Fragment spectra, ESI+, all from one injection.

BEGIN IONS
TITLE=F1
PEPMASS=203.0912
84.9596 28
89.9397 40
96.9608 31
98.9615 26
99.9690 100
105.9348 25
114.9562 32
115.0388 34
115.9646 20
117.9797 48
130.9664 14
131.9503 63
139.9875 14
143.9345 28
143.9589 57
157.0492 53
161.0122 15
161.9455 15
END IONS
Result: Reads as inorganic or metal-containing ion. Confidence 0.80. RT = 3.4 min

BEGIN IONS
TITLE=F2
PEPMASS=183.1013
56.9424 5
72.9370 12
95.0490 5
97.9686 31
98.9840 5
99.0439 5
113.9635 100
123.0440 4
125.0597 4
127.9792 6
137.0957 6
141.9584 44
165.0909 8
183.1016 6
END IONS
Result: Best ion formula, uncertain: C10H15O3+. This spectrum alone may not be enough to confirm it. Some main peaks are unassigned, so the spectrum may be mixed. RT = 3.7 min

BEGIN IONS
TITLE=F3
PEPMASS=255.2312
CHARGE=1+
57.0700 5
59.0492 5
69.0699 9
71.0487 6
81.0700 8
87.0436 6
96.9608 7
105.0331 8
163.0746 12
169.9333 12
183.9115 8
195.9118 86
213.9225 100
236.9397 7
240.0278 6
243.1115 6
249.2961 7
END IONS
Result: Reads as inorganic or metal-containing ion. Confidence 0.80. RT = 3.8 min

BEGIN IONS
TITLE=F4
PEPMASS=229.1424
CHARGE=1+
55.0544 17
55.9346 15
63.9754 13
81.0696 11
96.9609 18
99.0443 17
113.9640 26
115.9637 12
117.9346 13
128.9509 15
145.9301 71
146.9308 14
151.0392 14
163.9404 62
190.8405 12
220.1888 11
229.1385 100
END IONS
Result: Reads as inorganic or metal-containing ion. Confidence 0.80. RT = 4.4 min

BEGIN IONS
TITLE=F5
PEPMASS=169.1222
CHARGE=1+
81.0699 18 C6H9+
93.0698 32 C7H9+
95.0855 14 C7H11+
96.9609 40
105.0700 11 C8H9+
107.0854 55 C8H11+
107.9598 35
109.0283 15
109.0646 20 C7H9O+
109.1010 18 C8H13+
111.0441 11 C6H7O2+
123.0804 15 C8H11O+
123.1167 26 C9H15+
128.9507 100
133.1010 23 C10H13+
141.0545 48
151.0391 15
151.1117 14 C10H15O+
END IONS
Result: C10H17O2+; most likely C10H16O2 as [M+H]+. No structure assigned. Confidence 0.92. RT = 4.6 min

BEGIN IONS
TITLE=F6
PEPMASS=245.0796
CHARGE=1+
80.0626 4
107.0490 5 C7H7O+
111.0440 4 C6H7O2+
125.0230 100 C6H5O3+
135.0438 50 C8H7O2+
137.0593 4 C8H9O2+
155.0572 5
185.0957 5
199.0752 6 C13H11O2+
229.0857 18
245.0794 9 C14H13O4+ (precursor)
END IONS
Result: Best ion formula, uncertain: C14H13O4+. A better scan would help confirm this. Confidence 0.52. RT = 4.7 min.
Ranked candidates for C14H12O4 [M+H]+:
  piceatannol, Oc1cc(O)cc(C=Cc2ccc(O)c(O)c2)c1 (0.26)
  Oxyresveratrol, Oc1cc(O)cc(C=Cc2ccc(O)cc2O)c1 (0.03)
  not listed (0.71)

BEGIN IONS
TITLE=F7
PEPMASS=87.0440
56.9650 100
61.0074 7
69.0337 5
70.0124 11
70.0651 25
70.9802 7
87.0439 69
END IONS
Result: Small ions: 69.0337 C4H5O+. RT = 4.8 min

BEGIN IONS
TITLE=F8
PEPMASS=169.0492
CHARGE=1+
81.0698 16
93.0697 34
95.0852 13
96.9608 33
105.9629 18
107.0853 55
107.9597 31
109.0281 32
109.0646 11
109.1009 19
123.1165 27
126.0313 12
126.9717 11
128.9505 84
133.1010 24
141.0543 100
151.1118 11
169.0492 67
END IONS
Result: C8H9O4+; most likely C8H8O4 as [M+H]+. No structure assigned. Some main peaks are unassigned, so the spectrum may be mixed. RT = 5.0 min

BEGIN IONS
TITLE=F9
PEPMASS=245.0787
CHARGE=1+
105.0333 11 C7H5O+
109.1007 7
115.1230 17
121.0089 6
124.9312 6
130.9667 7
131.0490 100 C9H7O+
193.1311 7
225.2178 7
245.0805 14 C14H13O4+ (precursor)
END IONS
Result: Best ion formula, uncertain: C14H13O4+. Confidence 0.67. RT = 5.7 min

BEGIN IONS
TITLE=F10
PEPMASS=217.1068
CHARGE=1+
69.0699 15 C5H9+
83.0490 25 C5H7O+
89.0594 5 C4H9O2+
96.9608 4
101.0597 13 C5H9O2+
111.0440 56 C6H7O2+
111.1166 6 C8H15+
128.9504 5
130.9789 4
155.0701 100 C8H11O3+
156.0738 5
157.9656 4
173.0807 83 C8H13O4+
199.0965 7 C10H15O4+
217.1065 61 C10H17O5+ (precursor)
END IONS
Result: Tentatively Lactone G (AA-DEG), O=C1CCCCC(=O)OCCOCCO1 (C10H16O5, [M+H]+). Confidence 0.61. RT = 6.5 min.
Ranked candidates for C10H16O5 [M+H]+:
  Lactone G (AA-DEG), O=C1CCCCC(=O)OCCOCCO1 (0.61)
  not listed (0.39)

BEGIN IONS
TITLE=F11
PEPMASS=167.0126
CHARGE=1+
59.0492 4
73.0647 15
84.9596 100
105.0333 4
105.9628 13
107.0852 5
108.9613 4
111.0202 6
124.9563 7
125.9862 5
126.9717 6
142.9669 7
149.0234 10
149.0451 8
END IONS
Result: Not annotated. RT = 6.8 min

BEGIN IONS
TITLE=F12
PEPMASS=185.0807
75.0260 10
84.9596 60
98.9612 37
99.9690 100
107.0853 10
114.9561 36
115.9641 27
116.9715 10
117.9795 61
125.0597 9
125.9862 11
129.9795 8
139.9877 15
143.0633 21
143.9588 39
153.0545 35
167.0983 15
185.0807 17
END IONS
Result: Ion formula C9H13O4+; adduct and structure open. A better scan would help confirm this. Some main peaks are unassigned, so the spectrum may be mixed. RT = 7.3 min

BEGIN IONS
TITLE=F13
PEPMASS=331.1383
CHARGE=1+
69.0333 7 C4H5O+
75.0438 6 C3H7O2+
91.0541 100 C7H7+
92.0573 8
98.9841 60
149.0232 47 C8H5O3+
149.0599 28 C9H9O2+
153.0543 8 C8H9O3+
170.0574 34 C8H10O4+•
185.0812 38 C9H13O4+
197.0798 9 C10H13O4+
209.0809 7 C11H13O4+
255.0330 6
312.8317 7
END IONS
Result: Best ion formula, uncertain: C15H23O8+. A better scan would help confirm this. Confidence 0.84. RT = 7.3 min

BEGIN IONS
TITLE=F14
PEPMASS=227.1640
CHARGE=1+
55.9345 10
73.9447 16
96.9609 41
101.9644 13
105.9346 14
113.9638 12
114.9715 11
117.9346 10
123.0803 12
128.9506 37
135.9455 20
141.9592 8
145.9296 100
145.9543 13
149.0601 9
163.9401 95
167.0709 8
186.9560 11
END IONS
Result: Reads as inorganic or metal-containing ion. Confidence 0.80. RT = 7.4 min

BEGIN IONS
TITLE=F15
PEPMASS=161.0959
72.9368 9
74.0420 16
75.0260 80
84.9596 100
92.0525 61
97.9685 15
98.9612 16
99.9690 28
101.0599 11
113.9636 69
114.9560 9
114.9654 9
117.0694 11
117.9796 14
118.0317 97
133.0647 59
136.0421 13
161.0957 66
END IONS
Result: Best ion formula, uncertain: C11H13O+. This ion alone may not settle the call. Some main peaks are unassigned, so the spectrum may be mixed. RT = 7.5 min

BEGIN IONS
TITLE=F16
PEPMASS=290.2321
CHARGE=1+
109.1013 65 C8H13+
119.0857 8 C9H11+
123.0440 52 C7H7O2+
123.0804 12 C8H11O+
127.1119 20 C8H15O+
139.0388 100
147.0442 20
157.0836 31
165.0544 7
167.1432 5
173.1328 7 C13H17+
174.8998 8
191.1438 9 C13H19O+
207.0651 10
209.1530 40 C13H21O2+
227.1644 21 C13H23O3+
END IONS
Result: Best ion formula, uncertain: C15H32NO4+. Confidence 0.51. RT = 8.4 min

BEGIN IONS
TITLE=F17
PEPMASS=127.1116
55.0544 30 C4H7+
56.9649 8
67.0542 49 C5H7+
67.9348 23
69.0697 12 C5H9+
71.0489 12 C4H7O+
75.0095 10
79.0541 32 C6H7+
81.0332 23
81.0698 100 C6H9+
83.0855 62 C6H11+
84.9597 14
85.0645 9 C5H9O+
85.9453 14
109.0283 26
109.0645 31
109.1011 91 C8H13+
127.1117 11 C8H15O+ (precursor)
END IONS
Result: C8H15O+; most likely C8H14O as [M+H]+. No structure assigned. Confidence 0.72. RT = 8.4 min

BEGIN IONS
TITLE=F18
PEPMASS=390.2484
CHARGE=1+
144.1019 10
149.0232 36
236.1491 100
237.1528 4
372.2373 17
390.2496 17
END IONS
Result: Mass differences fit H2O to 372.2373. Small ions: 144.1019 C7H14NO2+. RT = 8.5 min

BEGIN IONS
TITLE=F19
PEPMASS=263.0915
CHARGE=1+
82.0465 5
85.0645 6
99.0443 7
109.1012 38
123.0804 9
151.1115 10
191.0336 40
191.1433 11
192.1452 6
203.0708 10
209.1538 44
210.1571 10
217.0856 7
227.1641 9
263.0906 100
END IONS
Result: C14H15O5+; most likely C14H14O5 as [M+H]+. No structure assigned. RT = 8.5 min

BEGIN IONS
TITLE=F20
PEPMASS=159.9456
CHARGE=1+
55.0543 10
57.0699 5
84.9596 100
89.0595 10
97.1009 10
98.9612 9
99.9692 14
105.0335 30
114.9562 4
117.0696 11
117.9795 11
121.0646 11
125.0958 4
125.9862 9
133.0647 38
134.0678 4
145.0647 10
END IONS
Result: No confident match or formula. RT = 8.6 min

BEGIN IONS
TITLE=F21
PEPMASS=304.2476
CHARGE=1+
57.0702 5 C4H9+
69.0698 100 C5H9+
75.0259 11
88.0757 6
111.1167 83 C8H15+
139.0381 7
190.8719 12
208.8831 10
210.1215 6
235.8701 24
253.8814 7
286.2194 72
END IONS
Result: [M+NH4]+ of C16H30O4; probably 2,2,4-Trimethyl-1,3-pentadienol diisobutyrate, CC(C)C(=O)OCC(C)(C)C(OC(=O)C(C)C)C(C)C or a near isomer. Confidence 0.74. RT = 8.7 min.
Ranked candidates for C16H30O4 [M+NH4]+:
  2,2,4-Trimethyl-1,3-pentadienol diisobutyrate, CC(C)C(=O)OCC(C)(C)C(OC(=O)C(C)C)C(C)C (0.42)
  not listed (0.58)

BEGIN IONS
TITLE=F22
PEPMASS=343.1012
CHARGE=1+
75.0259 25
98.9837 7
101.0233 9 C4H5O3+
105.0335 29 C7H5O+
142.0073 6
163.0755 35 C10H11O2+
165.0180 7 C8H5O4+
181.0496 100 C9H9O4+
221.0810 9 C12H13O4+
302.1446 6
327.0768 11
END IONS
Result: Best ion formula, uncertain: C15H19O9+. Confidence 0.72. RT = 8.8 min.
Ranked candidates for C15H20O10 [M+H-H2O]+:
  COc1cc(C(=O)OCC2OC(O)C(O)C(O)C2O)cc(OC)c1O (0.39)
  not listed (0.61)

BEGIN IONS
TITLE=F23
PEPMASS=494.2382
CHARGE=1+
107.0488 16 C7H7O+
131.0490 12 C9H7O+
133.0646 50 C9H9O+
153.0184 7 C7H5O4+
177.0910 11 C11H13O2+
211.0749 14 C14H11O2+
225.0913 7 C15H13O2+
237.0903 13 C16H13O2+
253.1208 5
279.1375 100
297.1487 16 C19H21O3+
END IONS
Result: C25H36NO9+; most likely C25H32O9 as [M+NH4]+. No structure assigned. Confidence 0.97. RT = 8.9 min.
Ranked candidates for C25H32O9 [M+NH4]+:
  OCC1OC(Oc2ccc3cc2Oc2ccc(cc2)CCC(O)CC(O)CC3)C(O)C(O)C1O (in silico) (0.10)
  not listed (0.90)

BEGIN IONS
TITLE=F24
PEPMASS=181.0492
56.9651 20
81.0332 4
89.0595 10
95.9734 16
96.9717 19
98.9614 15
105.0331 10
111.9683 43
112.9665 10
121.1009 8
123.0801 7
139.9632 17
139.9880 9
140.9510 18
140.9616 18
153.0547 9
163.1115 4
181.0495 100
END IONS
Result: Best ion formula, uncertain: C9H9O4+. This ion alone may not settle the call. Some main peaks are unassigned, so the spectrum may be mixed. RT = 8.9 min

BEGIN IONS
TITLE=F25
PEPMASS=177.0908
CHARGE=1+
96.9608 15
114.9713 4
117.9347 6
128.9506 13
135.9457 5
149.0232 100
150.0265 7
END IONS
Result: Ion formula C11H13O2+; adduct and structure open. A better scan would help confirm this. Some main peaks are unassigned, so the spectrum may be mixed. RT = 9.0 min

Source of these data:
Organisms in the study include: Aspergillaceae sp., Meruliaceae sp.
Acquired on: Q Exactive Plus
Study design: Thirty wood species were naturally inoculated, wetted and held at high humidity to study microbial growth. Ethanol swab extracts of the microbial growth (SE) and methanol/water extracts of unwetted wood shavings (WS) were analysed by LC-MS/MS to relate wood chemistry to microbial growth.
Preparation in this study: Swabs extracted in ethanol, dried and reconstituted in 5% acetonitrile/water with 0.1% formic acid; wood shavings (20 mg) extracted in 50/50 methanol/water overnight; reversed-phase LC-MS/MS on Q Exactive Plus.
Sample: material: surface swab of wetted wood coupon (microbial growth); extract: ethanol swab extract; method: reverse phase LC-MS/MS, Q Exactive Plus
Data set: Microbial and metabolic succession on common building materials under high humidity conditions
